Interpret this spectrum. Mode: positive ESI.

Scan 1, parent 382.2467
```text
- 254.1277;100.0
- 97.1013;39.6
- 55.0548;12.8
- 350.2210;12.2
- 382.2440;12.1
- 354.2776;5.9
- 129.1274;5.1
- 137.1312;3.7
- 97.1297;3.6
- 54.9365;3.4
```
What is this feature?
Tentative composition C23H32N3O2+. Estimated probability 0.69. Elutes at 1056 s.
Fragment ions: 382.2440 precursor; 350.2210 C22H28N3O+; 254.1277 C15H16N3O+; 129.1274 C8H17O+; 97.1013 C7H13+; 55.0548 C4H7+

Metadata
Sample origin: Pseudovibrio ascidiaceicola
Instrument: Q Exactive Plus
Preparation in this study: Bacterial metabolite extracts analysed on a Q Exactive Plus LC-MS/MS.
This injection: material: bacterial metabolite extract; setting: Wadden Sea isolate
Project: microbeMASST submission MPI Bremen
